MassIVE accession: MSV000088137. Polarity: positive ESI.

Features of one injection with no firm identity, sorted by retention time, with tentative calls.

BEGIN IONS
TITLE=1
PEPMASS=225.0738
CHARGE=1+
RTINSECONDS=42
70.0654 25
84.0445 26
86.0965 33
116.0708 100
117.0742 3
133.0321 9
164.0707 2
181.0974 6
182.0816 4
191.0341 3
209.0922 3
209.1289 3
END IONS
Fragments with one fitting formula: 116.0708 C5H10NO2+, 84.0445 C4H6NO+, 70.0654 C4H8N+. Possible markers: 84.0445 (glutamate or glutamine fragment), 70.0654 (proline immonium). No formula scored well. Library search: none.

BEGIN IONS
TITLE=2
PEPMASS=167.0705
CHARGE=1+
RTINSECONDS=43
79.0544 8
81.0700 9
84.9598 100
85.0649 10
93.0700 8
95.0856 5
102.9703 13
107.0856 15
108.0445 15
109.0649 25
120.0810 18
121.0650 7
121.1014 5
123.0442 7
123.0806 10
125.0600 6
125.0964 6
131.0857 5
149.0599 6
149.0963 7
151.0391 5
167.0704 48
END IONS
Neutral losses: CO2 to 123.0806. Fragments with one fitting formula: 125.0600 C7H9O2+, 123.0806 C8H11O+, 123.0442 C7H7O2+, 121.0650 C8H9O+, 109.0649 C7H9O+, 108.0445 C6H6NO+, 107.0856 C8H11+, 95.0856 C7H11+, 93.0700 C7H9+, 85.0649 C5H9O+, 81.0700 C6H9+, 79.0544 C6H7+. No formula scored well. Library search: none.

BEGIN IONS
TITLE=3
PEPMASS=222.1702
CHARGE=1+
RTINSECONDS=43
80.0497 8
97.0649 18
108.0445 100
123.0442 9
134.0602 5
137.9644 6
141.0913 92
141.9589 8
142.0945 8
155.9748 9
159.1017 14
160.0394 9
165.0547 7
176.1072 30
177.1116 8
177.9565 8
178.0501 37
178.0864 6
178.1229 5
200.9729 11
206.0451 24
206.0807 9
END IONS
C10H24NO4+; most likely C10H20O4 as [M+NH4]+. No structure assigned.

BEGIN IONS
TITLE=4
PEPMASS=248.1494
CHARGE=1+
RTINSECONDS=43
70.0654 49
85.0649 53 C5H9O+ (loss of C6H13NO4)
86.0965 81
88.0395 36
104.0529 50
109.0650 53 C7H9O+ (loss of C4H13NO4)
116.0708 93
125.0965 27 C8H13O+ (loss of C3H9NO4)
127.0759 35 C7H11O2+ (loss of C4H11NO3)
132.1022 70
155.1066 76 C9H15O2+ (loss of C2H7NO3)
167.1067 100 C10H15O2+ (loss of CH7NO3)
184.0430 75
184.0974 29 C9H14NO3+ (loss of C2H8O2)
185.0923 43
185.1177 84 C10H17O3+ (loss of CH5NO2)
201.1243 32
204.1233 29 C9H18NO4+ (loss of C2H4O)
215.0916 29
224.9273 53
230.0478 67
232.1182 36 C10H18NO5+ (loss of CH4)
END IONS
Best ion formula, uncertain: C11H22NO5+.

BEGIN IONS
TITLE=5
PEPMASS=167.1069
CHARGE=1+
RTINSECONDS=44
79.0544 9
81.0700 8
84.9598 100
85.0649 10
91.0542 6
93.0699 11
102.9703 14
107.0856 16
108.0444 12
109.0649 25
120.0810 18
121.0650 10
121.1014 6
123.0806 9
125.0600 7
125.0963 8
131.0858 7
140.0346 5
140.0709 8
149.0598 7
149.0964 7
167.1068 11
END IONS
Neutral losses: C2H6O to 121.0650, C2H4O2 to 107.0856. Fragments with one fitting formula: 149.0964 C10H13O+, 125.0963 C8H13O+, 125.0600 C7H9O2+, 123.0806 C8H11O+, 121.1014 C9H13+, 121.0650 C8H9O+, 120.0810 C8H10N+, 109.0649 C7H9O+, 108.0444 C6H6NO+, 107.0856 C8H11+, 93.0699 C7H9+, 91.0542 C7H7+, 85.0649 C5H9O+, 81.0700 C6H9+, 79.0544 C6H7+. Possible markers: 120.0810 (phenylalanine immonium). No formula scored well. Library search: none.

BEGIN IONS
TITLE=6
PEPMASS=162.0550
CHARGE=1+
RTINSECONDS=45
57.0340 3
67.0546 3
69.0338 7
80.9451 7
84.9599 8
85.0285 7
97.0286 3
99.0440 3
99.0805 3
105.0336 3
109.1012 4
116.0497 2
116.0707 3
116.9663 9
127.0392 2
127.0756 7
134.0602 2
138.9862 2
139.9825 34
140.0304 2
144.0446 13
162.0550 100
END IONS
Best ion formula, uncertain: C9H8NO2+.

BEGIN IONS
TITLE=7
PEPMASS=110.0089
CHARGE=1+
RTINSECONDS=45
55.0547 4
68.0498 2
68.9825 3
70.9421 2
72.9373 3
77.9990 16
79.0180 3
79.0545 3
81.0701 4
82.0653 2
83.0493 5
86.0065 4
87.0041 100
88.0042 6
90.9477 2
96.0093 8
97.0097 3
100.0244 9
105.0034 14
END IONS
Likely magnesium adduct ion: MgC3H4NO2+.

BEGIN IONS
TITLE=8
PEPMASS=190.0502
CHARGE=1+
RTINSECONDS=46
55.0184 7 C3H3O+ (loss of C7H5NO2)
81.0701 4
84.0445 6
86.0602 24
86.0965 7
102.0550 4
105.0005 7
109.0650 5
111.0441 4
127.0755 4
130.0502 20
132.0481 35
133.0320 12
137.0601 11
144.0446 4 C9H6NO+ (loss of CH2O2)
144.1386 8
146.0603 59 C9H8NO+ (loss of CO2)
147.0638 4
155.0704 4
162.0550 100 C9H8NO2+ (loss of CO)
163.0582 13
173.0814 4
END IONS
[M+H]+ of C10H7NO3; best candidate, uncertain: Kynurenic acid, O=C(O)c1cc(=O)c2ccccc2[nH]1. Class: Quinolines and derivatives.
Candidates for C10H7NO3 [M+H]+, with the chance of each: 0.54 Kynurenic acid, O=C(O)c1cc(=O)c2ccccc2[nH]1; 0.05 8-hydroxy-2-quinolinecarboxylic acid, O=C(O)c1ccc2cccc(O)c2n1; 0.41 something else

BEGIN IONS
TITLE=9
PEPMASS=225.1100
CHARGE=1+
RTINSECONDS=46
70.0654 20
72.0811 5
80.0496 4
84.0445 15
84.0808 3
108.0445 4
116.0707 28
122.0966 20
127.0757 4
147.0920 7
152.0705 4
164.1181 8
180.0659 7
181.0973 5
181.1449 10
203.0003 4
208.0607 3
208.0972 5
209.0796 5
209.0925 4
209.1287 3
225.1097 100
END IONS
Fragments with one fitting formula: 164.1181 C9H14N3+, 152.0705 C8H10NO2+, 147.0920 C9H11N2+, 127.0757 C7H11O2+, 122.0966 C8H12N+, 116.0707 C5H10NO2+, 84.0808 C5H10N+, 80.0496 C5H6N+, 72.0811 C4H10N+, 70.0654 C4H8N+. Possible markers: 70.0654 (proline immonium). Ranked ion formulas (unconfirmed): C8H13N6O2+ (52% of fragment height). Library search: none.

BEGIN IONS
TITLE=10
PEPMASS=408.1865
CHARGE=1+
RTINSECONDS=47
120.0810 2
167.0704 100 C9H11O3+
168.0738 12
181.0858 3
193.0865 7 C11H13O3+
211.0968 18 C11H15O4+ (loss of C6H15NO6)
229.1071 13 C11H17O5+ (loss of C6H13NO5)
END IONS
[M+NH4]+ of C17H26O10; a weak lead is COc1cc(CC(O)CO)cc(OC)c1OC1OC(CO)C(O)C(O)C1O or something close to it.
Candidates for C17H26O10 [M+NH4]+, with the chance of each: 0.53 COc1cc(CC(O)CO)cc(OC)c1OC1OC(CO)C(O)C(O)C1O; 0.10 Todatriol glucoside, COc1cc(CC(O)COC2OC(CO)C(O)C(O)C2O)cc(O)c1OC; 0.06 COc1cc(CC(O)COC2OC(CO)C(O)C(O)C2O)cc(OC)c1O; 0.31 something else

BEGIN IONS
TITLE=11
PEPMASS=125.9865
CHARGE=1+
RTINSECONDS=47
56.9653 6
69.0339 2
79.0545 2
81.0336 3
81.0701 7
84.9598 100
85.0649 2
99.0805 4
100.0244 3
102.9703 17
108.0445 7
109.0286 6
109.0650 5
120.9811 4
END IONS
Likely calcium adduct ion: CaC3H4NO2+.

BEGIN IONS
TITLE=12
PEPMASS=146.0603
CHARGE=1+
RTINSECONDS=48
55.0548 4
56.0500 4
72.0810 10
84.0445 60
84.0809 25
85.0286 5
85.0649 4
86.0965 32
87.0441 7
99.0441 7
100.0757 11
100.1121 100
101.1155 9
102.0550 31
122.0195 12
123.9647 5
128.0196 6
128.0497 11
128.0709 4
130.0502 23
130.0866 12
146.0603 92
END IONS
Best ion formula, uncertain: C9H8NO+. This scan alone may not settle the call. Much of the strong signal is not assigned to this ion.

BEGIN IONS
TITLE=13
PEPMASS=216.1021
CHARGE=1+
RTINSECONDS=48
70.0654 6 C4H8N+ (loss of C9H6O2)
72.0810 10
84.0445 6 C4H6NO+ (loss of C9H8O)
93.0700 6 C7H9+ (loss of C6H5NO2)
95.0491 5 C6H7O+ (loss of C7H7NO)
96.0444 28 C5H6NO+ (loss of C8H8O)
111.0807 5 C7H11O+ (loss of C6H3NO)
114.0374 16
121.0650 100 C8H9O+ (loss of C5H5NO)
122.0683 9
125.0235 8
130.0501 14
135.0807 5 C9H11O+ (loss of C4H3NO)
139.0757 5 C8H11O2+ (loss of C5H3N)
148.0607 7
170.0814 4
171.0329 18
181.0863 6
189.0437 34
198.0766 8
207.0542 8
216.1020 25 C13H14NO2+ precursor
END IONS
Best ion formula, uncertain: C13H14NO2+.

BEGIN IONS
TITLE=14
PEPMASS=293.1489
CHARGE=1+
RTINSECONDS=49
70.0655 28 C4H8N+
72.0811 8 C4H10N+
81.0338 22 C5H5O+
83.0493 7 C5H7O+
84.0809 13 C5H10N+
85.0649 5 C5H9O+
86.0601 12 C4H8NO+
86.0965 10 C5H12N+
96.0444 27 C5H6NO+ (loss of C10H15NO3)
99.0442 7 C5H7O2+ (loss of C10H14N2O2)
110.0717 6
114.0552 48 C5H8NO2+ (loss of C10H13NO2)
115.0585 7
116.0707 25 C5H10NO2+ (loss of C10H11NO2)
128.0823 7
130.0865 9 C6H12NO2+ (loss of C9H9NO2)
152.1071 9 C9H14NO+ (loss of C6H7NO3)
258.1337 7
275.1509 5
276.1229 5 C15H18NO4+ (loss of NH3)
276.1441 5
293.1489 100 C15H21N2O4+ precursor
END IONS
C15H21N2O4+; most likely C15H20N2O4 as [M+H]+. No structure assigned. This scan alone may not settle the call.

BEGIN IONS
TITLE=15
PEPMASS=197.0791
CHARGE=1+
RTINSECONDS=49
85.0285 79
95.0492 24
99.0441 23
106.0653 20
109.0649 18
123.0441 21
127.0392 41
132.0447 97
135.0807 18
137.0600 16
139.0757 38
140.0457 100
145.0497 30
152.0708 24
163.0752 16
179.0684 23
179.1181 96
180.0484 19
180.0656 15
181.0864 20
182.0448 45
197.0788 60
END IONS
Neutral losses: H2O to 179.0684. Fragments with one fitting formula: 152.0708 C8H10NO2+, 145.0497 C6H9O4+, 140.0457 C5H6N3O2+, 135.0807 C9H11O+, 127.0392 C6H7O3+, 123.0441 C7H7O2+, 109.0649 C7H9O+, 106.0653 C7H8N+, 99.0441 C5H7O2+, 95.0492 C6H7O+, 85.0285 C4H5O2+. No formula scored well. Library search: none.

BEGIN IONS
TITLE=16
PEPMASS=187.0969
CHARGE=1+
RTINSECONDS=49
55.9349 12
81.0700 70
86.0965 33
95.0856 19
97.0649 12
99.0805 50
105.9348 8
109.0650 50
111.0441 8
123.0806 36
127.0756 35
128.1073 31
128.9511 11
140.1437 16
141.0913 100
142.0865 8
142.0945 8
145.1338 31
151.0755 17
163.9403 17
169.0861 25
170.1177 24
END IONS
Neutral losses: H2O to 169.0861, CH2O2 to 141.0913, C2H4O2 to 127.0756, CH2O2 + H2O to 123.0806. Fragments with one fitting formula: 142.0865 C7H12NO2+, 141.0913 C8H13O2+, 127.0756 C7H11O2+, 123.0806 C8H11O+, 111.0441 C6H7O2+, 109.0650 C7H9O+, 99.0805 C6H11O+, 97.0649 C6H9O+, 95.0856 C7H11+, 81.0700 C6H9+. No formula scored well. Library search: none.

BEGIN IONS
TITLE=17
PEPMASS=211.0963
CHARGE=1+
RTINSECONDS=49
70.0655 5
72.0810 5
86.0965 5
87.0442 5 C4H7O2+ (loss of C7H8O2)
93.0700 7 C7H9+ (loss of C4H6O4)
105.0335 9 C7H5O+ (loss of C4H10O3)
121.0650 16 C8H9O+ (loss of C3H6O3)
124.0759 5
126.0552 5
135.0807 6 C9H11O+ (loss of C2H4O3)
149.0599 57 C9H9O2+ (loss of C2H6O2)
161.0599 5 C10H9O2+ (loss of CH6O2)
166.0863 6
167.0704 100 C9H11O3+ (loss of C2H4O)
168.0738 11
171.0330 10
181.0860 39 C10H13O3+ (loss of CH2O)
189.0437 13
193.9309 8
194.0816 7
207.0540 6
211.0952 20 C11H15O4+ precursor
END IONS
Best ion formula, uncertain: C11H15O4+. Possibly formed in the source.

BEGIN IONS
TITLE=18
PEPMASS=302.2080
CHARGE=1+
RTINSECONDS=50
70.0654 11 C4H8N+
72.0810 71 C4H10N+
84.0445 5 C4H6NO+
84.0808 13 C5H10N+
86.0965 100 C5H12N+
87.0552 7 C3H7N2O+
87.0997 8
114.0913 7 C6H12NO+ (loss of C8H16N2O3)
116.0707 14 C5H10NO2+ (loss of C9H18N2O2)
128.0709 6 C6H10NO2+ (loss of C8H18N2O2)
129.1023 6 C6H13N2O+ (loss of C8H15NO3)
130.0865 5 C6H12NO2+ (loss of C8H16N2O2)
142.0864 6 C7H12NO2+ (loss of C7H16N2O2)
159.1128 58 C7H15N2O2+ (loss of C7H13NO2)
185.1651 63 C10H21N2O+ (loss of C4H7NO3)
186.1687 6
187.1082 19 C8H15N2O3+ (loss of C6H13NO)
189.0436 8
189.1241 7 C8H17N2O3+ (loss of C6H11NO)
203.1394 11 C9H19N2O3+ (loss of C5H9NO)
213.1595 26 C11H21N2O2+ (loss of C3H7NO2)
216.1027 8
END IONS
[M+H]+ of C14H27N3O4; a weak lead is Val-Ala-Ile, CCC(C)C(NC(=O)C(C)NC(=O)C(N)C(C)C)C(=O)O or something close to it. Class: Polypeptides.

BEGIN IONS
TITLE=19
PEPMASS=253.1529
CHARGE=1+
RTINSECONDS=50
60.0449 39 C2H6NO+ (loss of C9H16NNaO2)
69.0703 8 C5H9+ (loss of C6H13N2NaO3)
70.0654 13 C4H8N+ (loss of C7H14NNaO3)
81.0336 8 C5H5O+ (loss of C6H17N2NaO2)
84.0809 36 C5H10N+ (loss of C6H12NNaO3)
87.0441 18 C4H7O2+ (loss of C7H15N2NaO)
120.0811 46 C8H10N+ (loss of C3H12NNaO3)
140.0345 20
140.0687 16 C5H11NNaO2+ (loss of C6H11NO)
148.1123 61 C10H14N+ (loss of CH8NNaO3)
154.0840 16 C6H13NNaO2+ (loss of C5H9NO)
160.0758 44
166.0862 49 C9H12NO2+ (loss of C2H10NNaO)
175.1233 16 C11H15N2+ (loss of H7NaO3)
194.0816 8
207.1129 18
208.0971 8
208.1700 13
236.0917 11
236.1283 14
237.1235 11
253.1525 100 C11H22N2NaO3+ precursor
END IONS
C11H22N2NaO3+; most likely C11H22N2O3 as [M+Na]+. No structure assigned. Class: Carboxylic acids and derivatives.

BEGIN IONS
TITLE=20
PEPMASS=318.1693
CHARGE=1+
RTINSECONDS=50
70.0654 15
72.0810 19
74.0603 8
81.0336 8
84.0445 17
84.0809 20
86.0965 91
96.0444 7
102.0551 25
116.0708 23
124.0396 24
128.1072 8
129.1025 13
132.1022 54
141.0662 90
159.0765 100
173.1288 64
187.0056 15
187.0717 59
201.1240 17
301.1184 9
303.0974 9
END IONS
Fragments with one fitting formula: 173.1288 C8H17N2O2+, 141.0662 C6H9N2O2+, 132.1022 C6H14NO2+, 129.1025 C6H13N2O+, 128.1072 C7H14NO+, 124.0396 C6H6NO2+, 116.0708 C5H10NO2+, 102.0551 C4H8NO2+, 96.0444 C5H6NO+, 86.0965 C5H12N+, 84.0809 C5H10N+, 84.0445 C4H6NO+, 81.0336 C5H5O+, 74.0603 C3H8NO+, 72.0810 C4H10N+, 70.0654 C4H8N+. Possible markers: 86.0965 (leucine or isoleucine immonium), 84.0809 (lysine or pipecolate immonium), 84.0445 (glutamate or glutamine fragment). No formula scored well. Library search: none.

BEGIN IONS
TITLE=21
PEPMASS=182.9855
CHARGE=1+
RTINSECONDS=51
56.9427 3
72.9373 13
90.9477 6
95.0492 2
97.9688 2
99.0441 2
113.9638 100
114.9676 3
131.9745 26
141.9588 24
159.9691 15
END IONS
Likely inorganic or metal-containing ion.

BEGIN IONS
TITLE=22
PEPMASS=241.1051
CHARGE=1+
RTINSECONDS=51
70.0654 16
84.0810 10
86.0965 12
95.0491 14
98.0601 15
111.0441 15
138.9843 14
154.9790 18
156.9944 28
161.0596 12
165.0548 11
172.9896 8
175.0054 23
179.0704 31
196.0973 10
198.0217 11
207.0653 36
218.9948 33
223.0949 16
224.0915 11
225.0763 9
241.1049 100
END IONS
Neutral losses: H2O to 223.0949. Fragments with one fitting formula: 111.0441 C6H7O2+, 98.0601 C5H8NO+, 95.0491 C6H7O+, 86.0965 C5H12N+, 84.0810 C5H10N+, 70.0654 C4H8N+. Possible markers: 86.0965 (leucine or isoleucine immonium), 84.0810 (lysine or pipecolate immonium), 70.0654 (proline immonium). No formula scored well. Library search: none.
